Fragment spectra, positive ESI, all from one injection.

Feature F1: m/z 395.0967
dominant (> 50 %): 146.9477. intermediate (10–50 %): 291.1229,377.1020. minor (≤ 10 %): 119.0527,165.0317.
Formula candidates: C12H20N4O9P+, score 0.17. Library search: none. Observed at 57.5 min. Collision energy 35.

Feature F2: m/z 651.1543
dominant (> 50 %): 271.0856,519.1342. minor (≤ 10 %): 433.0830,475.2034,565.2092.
Formula candidates: C21H37N2O17P2+, score 0.11. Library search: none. Observed at 59.8 min. Collision energy 35.

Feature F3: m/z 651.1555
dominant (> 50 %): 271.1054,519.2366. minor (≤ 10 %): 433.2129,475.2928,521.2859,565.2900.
The ion is C29H31O17+. A better scan would help confirm this. Some main peaks are unassigned, so the spectrum may be mixed. Observed at 59.4 min. Collision energy 35.

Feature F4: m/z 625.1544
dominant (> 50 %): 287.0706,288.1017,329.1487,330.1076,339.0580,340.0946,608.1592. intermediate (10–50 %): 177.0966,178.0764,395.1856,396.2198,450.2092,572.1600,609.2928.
Best ion formula, uncertain: C31H29O14+. A better scan would help confirm this. Observed at 54.4 min. Collision energy 35.

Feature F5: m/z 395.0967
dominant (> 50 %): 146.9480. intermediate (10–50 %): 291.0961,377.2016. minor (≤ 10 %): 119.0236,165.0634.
Formula candidates: C12H20N4O9P+, score 0.13. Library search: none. Observed at 55.5 min. Collision energy 35.

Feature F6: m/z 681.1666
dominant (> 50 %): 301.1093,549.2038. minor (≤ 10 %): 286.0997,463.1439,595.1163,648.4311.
Formula candidates: C22H39N2O18P2+, score 0.34. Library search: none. Observed at 54.8 min. Collision energy 35.

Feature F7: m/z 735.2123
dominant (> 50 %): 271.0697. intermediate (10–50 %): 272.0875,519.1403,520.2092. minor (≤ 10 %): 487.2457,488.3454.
Formula candidates: C28H40N4O17P+, score 0.12. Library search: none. Observed at 58.9 min. Collision energy 35.

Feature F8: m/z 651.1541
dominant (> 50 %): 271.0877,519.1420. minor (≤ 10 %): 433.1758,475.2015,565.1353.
Formula candidates: C33H33O10P2+, score 0.18. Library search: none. Observed at 55.4 min. Collision energy 35.

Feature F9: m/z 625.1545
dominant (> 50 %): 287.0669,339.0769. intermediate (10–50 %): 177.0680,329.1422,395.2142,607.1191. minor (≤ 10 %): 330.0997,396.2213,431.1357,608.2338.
Best ion formula, uncertain: C31H29O14+. A better scan would help confirm this. Some main peaks are unassigned, so the spectrum may be mixed. Observed at 54.4 min. Collision energy 35.

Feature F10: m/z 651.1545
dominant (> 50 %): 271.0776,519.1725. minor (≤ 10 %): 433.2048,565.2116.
The ion is C29H31O17+. A better scan would help confirm this. Observed at 60.8 min. Collision energy 35.

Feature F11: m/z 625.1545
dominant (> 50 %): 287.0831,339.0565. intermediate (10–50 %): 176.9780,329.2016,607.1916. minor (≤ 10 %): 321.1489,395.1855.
Best ion formula, uncertain: C31H29O14+. A better scan would help confirm this. Observed at 54.3 min. Collision energy 35.

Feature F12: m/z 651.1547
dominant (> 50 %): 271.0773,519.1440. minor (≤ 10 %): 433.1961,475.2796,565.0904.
The ion is C29H31O17+. A better scan would help confirm this. Observed at 54.4 min. Collision energy 35.

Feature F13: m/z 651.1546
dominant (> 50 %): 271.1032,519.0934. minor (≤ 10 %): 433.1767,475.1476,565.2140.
The ion is C29H31O17+. A better scan would help confirm this. (p = 0.98). Observed at 54.7 min. Collision energy 35.
Peak formulas, by exact mass: m/z 519.0934 C27H19O11+ (C2H12O6 lost); m/z 271.1032 C9H19O9+

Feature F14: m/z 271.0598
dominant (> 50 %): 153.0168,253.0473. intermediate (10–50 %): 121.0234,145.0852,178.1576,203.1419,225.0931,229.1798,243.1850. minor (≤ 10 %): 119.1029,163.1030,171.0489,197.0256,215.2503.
Best ion formula, uncertain: C15H11O5+. Observed at 59.6 min. Collision energy 35.

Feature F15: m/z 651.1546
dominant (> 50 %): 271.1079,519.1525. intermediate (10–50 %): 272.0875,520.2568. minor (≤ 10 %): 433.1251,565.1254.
The ion is C29H31O17+. A better scan would help confirm this. Some main peaks are unassigned, so the spectrum may be mixed. Observed at 54.8 min. Collision energy 35.

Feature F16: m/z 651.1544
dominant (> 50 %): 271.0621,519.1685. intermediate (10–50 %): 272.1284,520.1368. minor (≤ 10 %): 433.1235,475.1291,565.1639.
The ion is C29H31O17+. A better scan would help confirm this. Observed at 60.7 min. Collision energy 35.

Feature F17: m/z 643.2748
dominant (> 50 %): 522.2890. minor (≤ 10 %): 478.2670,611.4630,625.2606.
Formula candidates: C38H45O5P2+, score 0.21. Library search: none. Observed at 59.5 min. Collision energy 35.

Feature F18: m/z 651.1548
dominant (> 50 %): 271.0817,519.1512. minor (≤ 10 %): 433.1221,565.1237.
The ion is C29H31O17+. A better scan would help confirm this. (p = 0.98). Observed at 54.8 min. Collision energy 35.
Peak formulas, by exact mass: m/z 519.1512 C25H27O12+ (C4H4O5 lost); m/z 271.0817 C12H15O7+

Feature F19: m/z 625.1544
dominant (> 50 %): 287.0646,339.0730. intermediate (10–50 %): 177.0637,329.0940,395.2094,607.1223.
Best ion formula, uncertain: C31H29O14+. A better scan would help confirm this. Some main peaks are unassigned, so the spectrum may be mixed. Observed at 54.4 min. Collision energy 35.

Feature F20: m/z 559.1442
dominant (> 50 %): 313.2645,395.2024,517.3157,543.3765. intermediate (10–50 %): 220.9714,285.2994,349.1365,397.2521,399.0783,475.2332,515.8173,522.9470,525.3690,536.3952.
Best ion formula, uncertain: C27H27O13+. Some main peaks are unassigned, so the spectrum may be mixed. Observed at 55.1 min. Collision energy 35.

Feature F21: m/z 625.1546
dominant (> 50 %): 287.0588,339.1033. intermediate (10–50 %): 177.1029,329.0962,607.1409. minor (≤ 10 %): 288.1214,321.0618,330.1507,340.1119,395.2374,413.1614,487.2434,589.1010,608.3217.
Best ion formula, uncertain: C31H29O14+. Observed at 54.3 min. Collision energy 35.

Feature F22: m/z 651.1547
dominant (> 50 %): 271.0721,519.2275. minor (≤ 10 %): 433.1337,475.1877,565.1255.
The ion is C29H31O17+. A better scan would help confirm this. Some main peaks are unassigned, so the spectrum may be mixed. Observed at 59.2 min. Collision energy 35.

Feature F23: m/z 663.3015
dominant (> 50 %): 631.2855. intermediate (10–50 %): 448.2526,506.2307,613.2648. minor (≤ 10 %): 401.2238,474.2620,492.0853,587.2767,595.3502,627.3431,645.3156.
No confident formula. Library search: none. Observed at 58.2 min. Collision energy 35.

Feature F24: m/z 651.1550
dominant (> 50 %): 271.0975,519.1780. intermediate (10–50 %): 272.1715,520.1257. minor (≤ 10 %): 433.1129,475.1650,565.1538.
The ion is C29H31O17+. A better scan would help confirm this. (p = 0.98). Observed at 54.4 min. Collision energy 35.
Peak formulas, by exact mass: m/z 565.1538 C26H29O14+ (C3H2O3 lost); m/z 433.1129 C21H21O10+; m/z 271.0975 C16H15O4+

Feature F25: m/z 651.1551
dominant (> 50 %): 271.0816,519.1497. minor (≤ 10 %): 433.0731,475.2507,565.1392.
Formula candidates: C27H32NaO17+, score 0.13. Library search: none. Observed at 57.8 min. Collision energy 35.

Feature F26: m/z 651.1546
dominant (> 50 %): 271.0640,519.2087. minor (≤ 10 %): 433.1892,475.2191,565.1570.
The ion is C29H31O17+. A better scan would help confirm this. Observed at 54.9 min. Collision energy 35.

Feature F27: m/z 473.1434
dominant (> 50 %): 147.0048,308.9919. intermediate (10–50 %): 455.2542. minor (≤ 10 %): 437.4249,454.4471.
Formula candidates: C21H27N2NaO7P+, score 0.12. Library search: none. Observed at 57.0 min. Collision energy 35.

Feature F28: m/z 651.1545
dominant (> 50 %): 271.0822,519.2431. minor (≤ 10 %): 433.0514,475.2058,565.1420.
The ion is C29H31O17+. A better scan would help confirm this. (p = 0.98). Observed at 59.3 min. Collision energy 35.
Peak formulas, by exact mass: m/z 271.0822 C12H15O7+

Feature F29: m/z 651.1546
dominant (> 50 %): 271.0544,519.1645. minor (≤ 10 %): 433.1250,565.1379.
The ion is C29H31O17+. A better scan would help confirm this. (p = 0.98). Observed at 57.3 min. Collision energy 35.

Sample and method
Listed for the study as a whole: Petroselinum crispum, blank sample
Instrument: LTQ-FT (Thermo Fisher Scientific)
Sample: organism: Petroselinum crispum; tissue: shoot; treatment: cultivation shelf grown, 34S labeled; cultivar: Paramount
Title: LC-MS analysis of parsley
